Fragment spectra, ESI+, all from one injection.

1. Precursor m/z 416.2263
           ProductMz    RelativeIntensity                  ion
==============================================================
            123.1182                   33             C9H15+
            129.1062                   10
            145.0594                   13
            159.0724                   20
            159.0962                   10
            171.1072                    9
            183.1166                   11            C14H15+
            202.1100                   66
            203.1197                   13
            211.1064                    8
            216.1246                  100         C10H18NO4+
            217.1285                   15
            317.0766                    9
            416.2306                    8          precursor
-> Ion C20H34NO8+, likely [M+H]+ of C20H33NO8; structure open. A better scan would help confirm this. (p = 0.91). tR 2.8 min.
Possible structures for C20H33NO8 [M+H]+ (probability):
  0.16 COC(=O)CCC(=O)OCCN1C(C)(C)CC(OC(=O)CCC(=O)O)CC1(C)C (in silico)
  0.84 none of these

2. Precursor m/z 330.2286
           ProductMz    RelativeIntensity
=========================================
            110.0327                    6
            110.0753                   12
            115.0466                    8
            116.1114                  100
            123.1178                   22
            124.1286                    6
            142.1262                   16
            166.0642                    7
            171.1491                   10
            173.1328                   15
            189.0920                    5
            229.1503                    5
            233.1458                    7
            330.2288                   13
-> Composition C17H32NO5+; not identified further. A better scan would help confirm this. Some main peaks are unassigned, so the spectrum may be mixed. tR 2.8 min.

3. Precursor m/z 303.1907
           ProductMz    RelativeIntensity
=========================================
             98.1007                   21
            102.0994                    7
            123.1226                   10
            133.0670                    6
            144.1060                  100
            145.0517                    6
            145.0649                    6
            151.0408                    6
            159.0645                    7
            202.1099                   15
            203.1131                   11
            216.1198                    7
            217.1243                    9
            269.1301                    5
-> Best ion formula, uncertain: C14H27N2O5+. A better scan would help confirm this. Some main peaks are unassigned, so the spectrum may be mixed. tR 2.8 min.

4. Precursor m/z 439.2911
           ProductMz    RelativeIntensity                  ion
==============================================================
            116.0754                    7
            120.0875                    6
            164.0417                    9
            171.1136                    4         C8H15N2O2+
            186.0945                    4
            199.1771                   12
            213.1242                  100        C10H17N2O3+
            214.1314                    8
            227.1283                    4          C12H19O4+
            229.1195                    4        C10H17N2O4+
            266.0835                   14
            352.1646                    4
            437.1714                    6
            437.2357                   16
-> Best ion formula, uncertain: C22H39N4O5+. (p = 0.65). tR 2.9 min.
Possible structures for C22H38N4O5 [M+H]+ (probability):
  0.21 CCC(C)C(N)C(=O)NC(CC(C)C)C(=O)N1CCCC1C(=O)N1CCCC1C(=O)O
  0.03 CCC(C)C(N)C(=O)NC(C(=O)N1CCCC1C(=O)N1CCCC1C(=O)O)C(C)CC (in silico)
  0.03 CCC(C)C(NC(=O)C(N)CC(C)C)C(=O)N1CCCC1C(=O)N1CCCC1C(=O)O (in silico)
  0.73 none of these

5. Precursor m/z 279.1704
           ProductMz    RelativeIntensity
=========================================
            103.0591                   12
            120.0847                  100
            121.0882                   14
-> Composition C15H23N2O3+; not identified further. A better scan would help confirm this. Some main peaks are unassigned, so the spectrum may be mixed. tR 2.9 min.

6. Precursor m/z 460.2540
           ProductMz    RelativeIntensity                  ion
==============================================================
            101.0257                   17
            102.0979                   18
            115.0426                   13            C8H5N+•
            123.1214                   16
            145.0534                   22           C9H7NO+•
            159.0688                   15          C10H9NO+•
            187.1484                   19            C14H19+
            189.0759                   31           C8H13O5+
            206.1060                   15
            216.1256                   63         C10H18NO4+
            243.1398                   18          C16H19O2+
            246.1348                  100         C11H20NO5+
            360.1633                   20
            460.2538                   27          precursor
-> Ion C22H38NO9+, likely [M+H]+ of C22H37NO9; structure open. A better scan would help confirm this. (p = 0.78). tR 3.0 min.
Possible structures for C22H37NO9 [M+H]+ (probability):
  0.15 COC(=O)CCC(=O)OC1CC(C)(C)N(CCOC(=O)CCC(=O)OCCO)C(C)(C)C1 (in silico)
  0.85 none of these

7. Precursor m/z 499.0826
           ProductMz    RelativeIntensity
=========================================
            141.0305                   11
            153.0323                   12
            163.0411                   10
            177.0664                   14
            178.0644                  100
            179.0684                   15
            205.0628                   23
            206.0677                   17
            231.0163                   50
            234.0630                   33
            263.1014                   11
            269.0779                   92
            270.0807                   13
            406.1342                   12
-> Probably not a sample metabolite as such: calcium adduct ion, CaC16H24N2O12Na+. (p = 0.50). tR 3.0 min.

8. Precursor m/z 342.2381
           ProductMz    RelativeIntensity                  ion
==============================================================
            105.0769                    6
            165.0932                    7
            175.1110                    9
            183.1501                   17         C10H19N2O+
            185.0673                   10
            185.1663                    7         C10H21N2O+
            199.1785                   11
            207.0533                    7
            207.1430                    8
            229.1556                  100        C11H21N2O3+
            230.1603                   18
            235.0963                    7
            263.0220                    7
            323.1690                    8
-> Ion C17H32N3O4+, likely [M+H]+ of C17H31N3O4; structure open. (p = 0.88). tR 3.0 min.
Possible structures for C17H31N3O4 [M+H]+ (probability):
  0.30 diprotin A, CCC(C)C(N)C(=O)N1CCCC1C(=O)NC(C(=O)O)C(C)CC
  0.04 Ile-Pro-Leu, CCC(C)C(N)C(=O)N1CCCC1C(=O)NC(CC(C)C)C(=O)O
  0.04 Ile-Leu-Pro, CCC(C)C(N)C(=O)NC(CC(C)C)C(=O)N1CCCC1C(=O)O
  0.04 Ile-Ile-Pro, CCC(C)C(N)C(=O)NC(C(=O)N1CCCC1C(=O)O)C(C)CC
  0.58 none of these

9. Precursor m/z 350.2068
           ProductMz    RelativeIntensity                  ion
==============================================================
            102.0960                   12
            115.0434                   13
            123.1194                   23
            143.0962                   23
            157.1378                   38
            159.0680                   16          C10H9NO+•
            190.0504                   18          C10H8NO3+
            202.1079                  100          C9H16NO4+
            216.1236                   80         C10H18NO4+
            217.1244                   19
            227.1401                   12        C11H19N2O3+
            228.1218                   16
            245.1530                   19        C14H19N3O+•
            278.1006                   21
-> Best ion formula, uncertain: C18H28N3O4+. A better scan would help confirm this. (p = 0.72). tR 3.1 min.
Possible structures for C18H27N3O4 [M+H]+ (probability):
  0.09 Ala-Phe-Leu, CC(C)CC(NC(=O)C(Cc1ccccc1)NC(=O)C(C)N)C(=O)O
  0.05 Ala-Phe-Ile, CCC(C)C(NC(=O)C(Cc1ccccc1)NC(=O)C(C)N)C(=O)O
  0.86 none of these

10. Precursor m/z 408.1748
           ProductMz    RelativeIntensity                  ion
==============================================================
            152.1092                   33
            166.0529                  100          C11H6N2+•
            167.0549                   13
            204.0675                   25         C11H10NO3+
            232.0620                    6         C12H10NO4+
            249.0853                    6
            345.1434                    5
-> Best ion formula, uncertain: C19H26N3O7+. (p = 0.60). tR 3.1 min.

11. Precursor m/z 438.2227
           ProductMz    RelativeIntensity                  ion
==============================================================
            120.0845                   13
            132.0697                  100           C8H8N2+•
            133.0513                   23            C5H9O4+
            146.1021                    8
            161.0990                   20
            178.0525                   10
            183.1139                   10         C9H15N2O2+
            187.1462                    8         C9H19N2O2+
            245.1502                   50        C11H21N2O4+
            259.0797                   10        C9H13N3O6+•
            266.0793                    8        C11H12N3O5+
            276.1477                   11       C15H20N2O3+•
            305.1872                    9        C17H25N2O3+
            357.1833                   11 C20H25N2O4+ (loss of CH7NO3)
-> Ion C21H32N3O7+, likely [M+H]+ of C21H31N3O7; structure open. (p = 0.75). tR 3.1 min.
Possible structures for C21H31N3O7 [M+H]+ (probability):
  0.05 CC(C)CC(NC(=O)C(N)CC(CO)C(=O)O)C(=O)NC(Cc1ccccc1)C(=O)O (in silico)
  0.05 COCC(=O)NCC1OC(CC(=O)N2CCN(c3ccccc3OC)CC2)C(O)C1O
  0.90 none of these

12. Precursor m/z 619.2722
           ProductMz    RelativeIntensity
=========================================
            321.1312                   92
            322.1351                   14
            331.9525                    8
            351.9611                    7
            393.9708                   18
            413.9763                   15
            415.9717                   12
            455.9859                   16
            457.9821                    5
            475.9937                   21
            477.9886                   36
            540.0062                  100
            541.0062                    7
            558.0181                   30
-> Best ion formula, uncertain: C30H44NaO12+. Another ion of the same compound would help confirm this. Some main peaks are unassigned, so the spectrum may be mixed. tR 3.2 min.

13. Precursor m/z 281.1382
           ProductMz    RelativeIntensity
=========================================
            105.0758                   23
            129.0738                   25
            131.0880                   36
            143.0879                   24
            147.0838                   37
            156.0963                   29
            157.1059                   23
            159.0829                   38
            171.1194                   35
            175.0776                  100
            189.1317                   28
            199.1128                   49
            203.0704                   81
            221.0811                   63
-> Best ion formula, uncertain: C15H21O5+. Another ion of the same compound would help confirm this. Some main peaks are unassigned, so the spectrum may be mixed. tR 3.2 min.

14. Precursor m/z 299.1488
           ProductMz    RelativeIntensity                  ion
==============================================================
            129.0737                   19
            131.0897                   50
            143.0882                   19
            147.0830                   18
            149.0982                   21
            157.1010                   22            C12H13+
            171.1182                   29            C13H15+
            175.0774                   58
            177.0950                   22
            199.1133                   28           C14H15O+
            203.0712                   67 C12H11O3+ (loss of C3H12O3)
            217.1224                   32 C14H17O2+ (loss of CH6O4)
            221.0806                  100 C12H13O4+ (loss of C3H10O2)
            227.1093                   19 C15H15O2+ (loss of H8O4)
-> Likely Hydroheptilidic-acid, CC(C)C1CCC2(O)COC(=O)C2C1C=C(CO)C(=O)O (C15H22O6, [M+H]+). A better scan would help confirm this. (p = 0.73). tR 3.2 min.
Possible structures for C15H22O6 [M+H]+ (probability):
  0.73 Hydroheptilidic-acid, CC(C)C1CCC2(O)COC(=O)C2C1C=C(CO)C(=O)O
  0.06 CC(C)C1CCC(O)(CO)C2C(=O)OCC(C(=O)O)=CC12
  0.21 none of these

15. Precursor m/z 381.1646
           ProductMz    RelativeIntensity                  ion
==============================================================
            120.0845                    6
            137.0266                    7
            178.0520                    9           C9H8NO3+
            204.0674                   22         C11H10NO3+
            222.0770                  100         C11H12NO4+
            223.0806                   11
            232.0597                   11          C9H12O7+•
            234.1125                    6         C13H16NO3+
-> Ion C18H25N2O7+, likely [M+H]+ of C18H24N2O7; structure open. Class: Carboxylic acids and derivatives. (p = 0.78). tR 3.2 min.

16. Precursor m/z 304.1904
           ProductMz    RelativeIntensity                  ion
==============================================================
            139.0408                    5            C7H7O3+
            185.1243                    4
            202.1101                   11
            286.1801                  100 C18H24NO2+ (loss of H2O)
            287.1833                   24
            288.1859                    5
            304.1939                   26          precursor
-> Best ion formula, uncertain: C18H26NO3+. A better scan would help confirm this. (p = 0.82). tR 3.3 min.

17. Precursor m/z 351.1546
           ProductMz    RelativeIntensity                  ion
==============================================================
            120.0831                   18
            130.0732                   14
            145.0989                   15         C6H13N2O2+
            159.0921                   57          C10H11N2+
            159.1140                   18         C7H15N2O2+
            166.0540                   20          C11H6N2+•
            171.1184                   19            C13H15+
            173.1289                   13         C8H17N2O2+
            175.1137                   18           C12H15O+
            178.0515                   50           C9H8NO3+
            192.0680                  100          C13H8N2+•
            193.0774                   24           C13H9N2+
            234.1136                   69         C13H16NO3+
            235.1201                   18          C10H19O6+
-> Ion C17H23N2O6+, likely [M+H]+ of C17H22N2O6; structure open. A better scan would help confirm this. (p = 0.71). tR 3.3 min.
Possible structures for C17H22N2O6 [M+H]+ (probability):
  0.11 CC(C)CC(C(=O)NC(C)C(=O)O)N1Cc2c(O)cc(O)cc2C1=O (in silico)
  0.89 none of these

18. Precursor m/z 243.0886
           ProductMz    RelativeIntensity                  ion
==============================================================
             95.0922                    4
            145.0523                    4 C7H5N4+ (loss of C5H6O2)
            145.0785                   12
            155.0850                    4
            170.0716                   22 C10H8N3+ (loss of C2H3NO2)
            172.0898                   78
            173.0935                   15
            190.1012                    6
            198.0678                   71 C11H8N3O+ (loss of CH3NO)
            204.0295                    4
            216.0790                  100 C11H10N3O2+ (loss of HCN)
            218.0997                    6
            225.0782                    4 C12H9N4O+ (loss of H2O)
            243.0876                   44          precursor
-> Likely lumichrome, Cc1cc2nc3[nH]c(=O)[nH]c(=O)c3nc2cc1C (C12H10N4O2, [M+H]+). Class: Pteridines and derivatives. (p = 0.86). tR 3.3 min.
Possible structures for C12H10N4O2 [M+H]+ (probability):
  0.86 lumichrome, Cc1cc2nc3[nH]c(=O)[nH]c(=O)c3nc2cc1C
  0.14 none of these

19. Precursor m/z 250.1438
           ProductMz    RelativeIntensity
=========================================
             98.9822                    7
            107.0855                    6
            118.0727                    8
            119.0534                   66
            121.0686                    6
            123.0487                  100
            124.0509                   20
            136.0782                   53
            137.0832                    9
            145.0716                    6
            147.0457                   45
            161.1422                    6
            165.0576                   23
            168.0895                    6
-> Composition C14H20NO3+; not identified further. Some main peaks are unassigned, so the spectrum may be mixed. tR 3.4 min.

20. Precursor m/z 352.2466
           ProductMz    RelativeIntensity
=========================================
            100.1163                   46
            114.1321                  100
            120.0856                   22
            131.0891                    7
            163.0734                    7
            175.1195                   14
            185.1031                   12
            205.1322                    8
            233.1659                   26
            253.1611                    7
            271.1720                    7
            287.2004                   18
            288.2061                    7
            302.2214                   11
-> Best ion formula, uncertain: C20H34NO4+. A better scan would help confirm this. Some main peaks are unassigned, so the spectrum may be mixed. tR 3.5 min.

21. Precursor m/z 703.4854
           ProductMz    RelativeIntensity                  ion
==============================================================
            114.1326                   50
            115.1366                    4
            175.1219                   12
            185.1037                    9         C7H13N4O2+
            224.1637                    5           C9H18N7+
            261.1983                   10         C16H25N2O+
            289.1896                   31
            290.1929                    6
            302.2148                   12         C19H28NO2+
            402.2731                   46        C18H36N5O5+
            403.2778                   16
            529.3730                   26        C25H49N6O6+
            530.3757                    7
            703.4854                  100          precursor
-> Best ion formula, uncertain: C36H63N8O6+. (p = 0.67). tR 3.6 min.
Possible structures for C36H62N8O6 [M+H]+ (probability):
  0.17 CCC(C)C(C(=O)NC(CCCN=C(N)N)C(=O)O)N(C)C(=O)C(CC(C)C)NC(=O)C(Cc1ccccc1)NC(=O)C(CC(C)C)N(C)C
  0.83 none of these

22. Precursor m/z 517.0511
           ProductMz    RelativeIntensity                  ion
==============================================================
            141.0327                   15
            163.0435                   15          C6H11O3S+
            177.0677                   15
            178.0641                   83        C7H13ClNO2+
            188.0613                    9
            205.0603                   21
            231.0150                  100
            232.0175                   11
            234.0637                   27
            263.1028                   17        C13H15N2O4+
            287.0427                   94
            288.0452                   11
            289.0430                   17
            424.0997                   18
-> Ion C20H22ClN2O8S2+, likely [M+H]+ of C20H21ClN2O8S2; structure open. Class: Phenols. (p = 0.81). tR 3.7 min.
Possible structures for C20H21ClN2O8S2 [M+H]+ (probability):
  0.41 COc1ccc(C2SSC34CC5(O)C(Cl)C=CC(O)C5ON3C(=O)C2NC4=O)c(O)c1OC
  0.07 COc1cc(C2SSC34CC5(O)C(Cl)C=CC(O)C5ON3C(=O)C2NC4=O)cc(O)c1OC
  0.06 COc1cc(OC)c(O)c(C2SSC34CC5(O)C(Cl)C=CC(O)C5ON3C(=O)C2NC4=O)c1
  0.46 none of these

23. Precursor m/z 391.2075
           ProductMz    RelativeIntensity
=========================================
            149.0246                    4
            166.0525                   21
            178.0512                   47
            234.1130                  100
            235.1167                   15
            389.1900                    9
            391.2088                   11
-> Best ion formula, uncertain: C20H32NaO6+. A better scan would help confirm this. Some main peaks are unassigned, so the spectrum may be mixed. tR 3.8 min.

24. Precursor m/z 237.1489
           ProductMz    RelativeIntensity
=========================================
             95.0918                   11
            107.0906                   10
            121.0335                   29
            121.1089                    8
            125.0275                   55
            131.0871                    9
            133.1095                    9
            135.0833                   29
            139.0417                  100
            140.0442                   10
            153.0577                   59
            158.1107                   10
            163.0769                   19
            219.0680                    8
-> Best ion formula, uncertain: C14H21O3+. Another ion of the same compound would help confirm this. Some main peaks are unassigned, so the spectrum may be mixed. tR 3.9 min.

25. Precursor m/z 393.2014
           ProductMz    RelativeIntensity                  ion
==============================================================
            149.0243                    8            C8H5O3+
            159.1234                    7
            161.1386                    7
            166.0524                   23          C11H6N2+•
            173.1345                   10            C13H17+
            178.0529                   56
            179.0554                   12
            194.0465                    6           C9H8NO4+
            232.0979                    8         C13H14NO3+
            233.0809                    7          C13H13O4+
            234.1130                  100         C13H16NO3+
            235.1127                   12           C17H15O+
            288.1976                    7         C18H26NO2+
            391.2058                   69
-> Ion C20H29N2O6+, likely [M+H]+ of C20H28N2O6; structure open. A better scan would help confirm this. (p = 0.78). tR 3.9 min.

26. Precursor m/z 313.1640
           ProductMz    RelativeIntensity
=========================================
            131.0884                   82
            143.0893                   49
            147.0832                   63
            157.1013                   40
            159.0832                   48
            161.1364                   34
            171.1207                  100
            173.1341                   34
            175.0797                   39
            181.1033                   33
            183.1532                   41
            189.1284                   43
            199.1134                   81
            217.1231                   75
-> Ion C16H25O6+, likely [M+H]+ of C16H24O6; structure open. Some main peaks are unassigned, so the spectrum may be mixed. tR 3.9 min.

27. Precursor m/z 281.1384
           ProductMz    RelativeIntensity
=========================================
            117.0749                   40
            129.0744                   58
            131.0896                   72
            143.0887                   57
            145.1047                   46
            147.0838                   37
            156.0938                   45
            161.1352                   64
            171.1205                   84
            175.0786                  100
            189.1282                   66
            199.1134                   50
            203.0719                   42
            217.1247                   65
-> Precursor loses CH2O2 + H2O to 217.1247. Formula: undetermined. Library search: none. tR 4.0 min.

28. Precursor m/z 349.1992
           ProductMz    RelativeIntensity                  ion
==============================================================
            159.0819                   10           C11H11O+
            161.0614                   22           C10H9O2+
            169.1025                    9            C13H13+
            187.1138                    9           C13H15O+
            201.0927                  100          C13H13O2+
            202.0979                   29
            213.0937                   22
            219.1019                   15          C13H15O3+
            227.1098                   23
            228.1107                    9
            243.1768                    8           C17H23O+
            283.1679                   13
            329.1724                   13
            330.1796                    8
-> Ion C20H29O5+, likely [M+H]+ of C20H28O5; structure open. (p = 0.75). tR 4.0 min.

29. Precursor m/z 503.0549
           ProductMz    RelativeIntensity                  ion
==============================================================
            178.0665                   11
            198.0398                    9
            220.9970                   10
            221.0231                   12
            231.0142                   19
            233.0141                   16
            244.0442                   26
            273.0502                   13
            277.1528                    9
            313.0749                   28
            331.0369                    9
            410.1058                    9
            411.1199                   25 C19H20N2NaO7+ (loss of COS2)
            503.0543                  100          precursor
-> Best ion formula, uncertain: C20H20N2NaO8S2+. Another ion of the same compound would help confirm this. (p = 0.72). tR 4.1 min.

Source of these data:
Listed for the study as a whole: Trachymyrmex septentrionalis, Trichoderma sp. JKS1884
Mass spectrometer: maXis
Material: fungus garden
Extract: dichloromethane:methanol 2:1
Treatment: Trichoderma sp. JKS1884
Time: day 4
Dataset: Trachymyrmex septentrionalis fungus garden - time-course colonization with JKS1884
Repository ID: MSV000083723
